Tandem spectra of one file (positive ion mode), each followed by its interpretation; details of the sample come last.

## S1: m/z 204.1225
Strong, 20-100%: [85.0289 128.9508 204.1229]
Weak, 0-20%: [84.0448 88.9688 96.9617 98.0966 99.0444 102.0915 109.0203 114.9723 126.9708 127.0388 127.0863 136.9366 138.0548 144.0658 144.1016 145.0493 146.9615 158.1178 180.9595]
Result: Composition C9H18NO4+; not identified further. A better scan would help confirm this. RT 0.7 min.
Fragment ions: 85.0289: C4H5O2+ | 98.0966: C6H12N+ | 99.0444: C5H7O2+ | 102.0915: C5H12NO+ | 127.0388: C6H7O3+ | 138.0548: C7H8NO2+ | 144.0658: C6H10NO3+ | 144.1016: C7H14NO2+ | 145.0493: C6H9O4+ | 158.1178: C8H16NO2+ | 204.1229: C9H18NO4+ (precursor)

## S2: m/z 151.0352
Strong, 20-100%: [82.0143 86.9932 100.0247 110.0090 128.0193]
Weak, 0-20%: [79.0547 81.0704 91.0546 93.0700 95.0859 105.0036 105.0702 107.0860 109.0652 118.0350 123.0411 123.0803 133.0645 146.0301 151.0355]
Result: Likely magnesium adduct ion: MgC5H7N2O2+. RT 0.7 min.

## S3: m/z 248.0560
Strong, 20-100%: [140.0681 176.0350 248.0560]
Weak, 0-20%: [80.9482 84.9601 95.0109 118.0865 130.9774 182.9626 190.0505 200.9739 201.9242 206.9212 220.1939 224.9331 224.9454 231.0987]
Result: Likely formula C7H15NO5S ([M+Na]+, ion C7H15NNaO5S+). RT 0.8 min.
Fragment ions: 130.9774: C2H4NaO3S+ | 140.0681: C5H11NNaO2+ | 176.0350: C4H11NNaO3S+ | 190.0505: C5H13NNaO3S+ | 248.0560: C7H15NNaO5S+ (precursor)

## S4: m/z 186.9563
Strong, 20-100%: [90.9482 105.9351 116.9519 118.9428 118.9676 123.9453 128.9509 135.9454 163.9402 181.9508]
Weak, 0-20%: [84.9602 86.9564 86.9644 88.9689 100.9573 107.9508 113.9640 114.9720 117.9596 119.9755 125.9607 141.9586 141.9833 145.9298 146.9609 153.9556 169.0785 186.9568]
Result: Likely inorganic or metal-containing ion. RT 1.2 min.

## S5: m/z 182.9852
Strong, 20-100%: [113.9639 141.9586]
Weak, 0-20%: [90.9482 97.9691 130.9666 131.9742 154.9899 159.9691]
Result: Likely inorganic or metal-containing ion. RT 1.2 min.

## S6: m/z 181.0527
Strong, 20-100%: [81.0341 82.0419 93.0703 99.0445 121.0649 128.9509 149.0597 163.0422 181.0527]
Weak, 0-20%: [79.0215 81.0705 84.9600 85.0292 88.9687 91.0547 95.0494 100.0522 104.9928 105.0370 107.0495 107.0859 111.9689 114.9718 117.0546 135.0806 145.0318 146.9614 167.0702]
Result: Ion formula probably C6H13O4S+. Another ion of the same compound would help confirm this. RT 0.8 min.
Fragment ions: 81.0341: C5H5O+ | 99.0445: C5H7O2+ | 117.0546: C5H9O3+ | 163.0422: C6H11O3S+ | 181.0527: C6H13O4S+ (precursor)

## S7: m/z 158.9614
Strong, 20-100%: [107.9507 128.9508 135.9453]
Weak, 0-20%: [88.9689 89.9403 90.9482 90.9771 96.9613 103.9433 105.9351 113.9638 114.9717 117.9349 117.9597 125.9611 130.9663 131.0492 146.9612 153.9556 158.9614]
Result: Likely inorganic or metal-containing ion. RT 1.3 min.

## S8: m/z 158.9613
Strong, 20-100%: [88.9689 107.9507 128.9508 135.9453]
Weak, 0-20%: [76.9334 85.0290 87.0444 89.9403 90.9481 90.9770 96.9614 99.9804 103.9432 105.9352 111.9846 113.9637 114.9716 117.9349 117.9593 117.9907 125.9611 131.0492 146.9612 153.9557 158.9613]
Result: Likely inorganic or metal-containing ion. RT 1.1 min.

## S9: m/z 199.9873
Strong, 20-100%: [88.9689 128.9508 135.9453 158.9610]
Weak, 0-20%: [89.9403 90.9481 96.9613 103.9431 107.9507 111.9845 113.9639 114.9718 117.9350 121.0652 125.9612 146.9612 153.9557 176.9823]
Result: Likely inorganic or metal-containing ion. RT 1.2 min.

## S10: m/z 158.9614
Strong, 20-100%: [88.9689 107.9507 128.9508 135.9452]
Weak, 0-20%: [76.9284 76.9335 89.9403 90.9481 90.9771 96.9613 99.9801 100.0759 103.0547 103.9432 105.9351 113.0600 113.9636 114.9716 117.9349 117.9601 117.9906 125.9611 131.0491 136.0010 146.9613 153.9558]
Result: Likely inorganic or metal-containing ion. RT 0.9 min.

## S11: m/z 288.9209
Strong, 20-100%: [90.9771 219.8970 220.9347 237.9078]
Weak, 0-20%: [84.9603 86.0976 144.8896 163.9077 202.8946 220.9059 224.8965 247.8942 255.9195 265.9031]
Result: Likely inorganic or metal-containing ion. RT 1.1 min.

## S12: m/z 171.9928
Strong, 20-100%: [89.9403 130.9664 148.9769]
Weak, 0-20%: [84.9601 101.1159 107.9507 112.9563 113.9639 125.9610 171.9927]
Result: Likely inorganic or metal-containing ion. RT 1.2 min.

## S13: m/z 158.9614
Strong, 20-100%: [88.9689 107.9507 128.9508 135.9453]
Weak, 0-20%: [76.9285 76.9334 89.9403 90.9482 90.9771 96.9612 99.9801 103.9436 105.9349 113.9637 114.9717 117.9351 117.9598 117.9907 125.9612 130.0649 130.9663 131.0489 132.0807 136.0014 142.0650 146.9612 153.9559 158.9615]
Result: Likely inorganic or metal-containing ion. RT 1.0 min.

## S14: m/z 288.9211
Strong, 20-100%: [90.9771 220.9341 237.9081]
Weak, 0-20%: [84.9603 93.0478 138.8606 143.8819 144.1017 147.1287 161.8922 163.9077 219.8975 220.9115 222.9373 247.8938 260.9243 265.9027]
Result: Likely inorganic or metal-containing ion. RT 1.2 min.

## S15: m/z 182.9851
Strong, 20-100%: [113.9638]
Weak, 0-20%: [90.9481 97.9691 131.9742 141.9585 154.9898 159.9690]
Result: Likely inorganic or metal-containing ion. RT 1.2 min.

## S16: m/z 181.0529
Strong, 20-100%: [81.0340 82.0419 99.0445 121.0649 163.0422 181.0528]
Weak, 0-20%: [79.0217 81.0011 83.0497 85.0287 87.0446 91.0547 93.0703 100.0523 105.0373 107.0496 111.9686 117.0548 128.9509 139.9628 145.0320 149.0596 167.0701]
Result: Ion formula probably C6H13O4S+. Another ion of the same compound would help confirm this. RT 0.9 min.
Fragment ions: 81.0340: C5H5O+ | 99.0445: C5H7O2+ | 117.0548: C5H9O3+ | 163.0422: C6H11O3S+ | 181.0528: C6H13O4S+ (precursor)

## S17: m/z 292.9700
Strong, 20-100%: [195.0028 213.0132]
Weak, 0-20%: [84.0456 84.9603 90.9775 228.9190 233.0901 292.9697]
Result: Ranked ion formulas (unconfirmed): C10H10ClO4S2+, score 0.23. Neutral losses: SO3 to 213.0132. RT 1.1 min.

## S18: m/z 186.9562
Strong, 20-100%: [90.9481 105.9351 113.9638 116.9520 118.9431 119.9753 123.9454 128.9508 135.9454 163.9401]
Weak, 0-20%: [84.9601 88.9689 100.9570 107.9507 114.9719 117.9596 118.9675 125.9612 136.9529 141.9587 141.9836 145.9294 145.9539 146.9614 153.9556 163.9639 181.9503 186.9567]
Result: Likely inorganic or metal-containing ion. RT 1.3 min.

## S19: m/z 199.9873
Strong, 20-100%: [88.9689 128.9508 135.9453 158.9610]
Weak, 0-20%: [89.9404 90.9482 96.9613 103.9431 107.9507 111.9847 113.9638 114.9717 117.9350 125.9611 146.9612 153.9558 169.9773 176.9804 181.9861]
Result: Likely inorganic or metal-containing ion. RT 1.3 min.

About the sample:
Species: Stachytarpheta cayennensis
Instrument: Q Exactive
Preparation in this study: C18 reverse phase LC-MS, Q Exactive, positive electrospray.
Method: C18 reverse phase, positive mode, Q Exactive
Material: plant
Latitude and longitude as deposited: 21.64 N, 158.07 W
Extract: methanol-water (4:1)
Title: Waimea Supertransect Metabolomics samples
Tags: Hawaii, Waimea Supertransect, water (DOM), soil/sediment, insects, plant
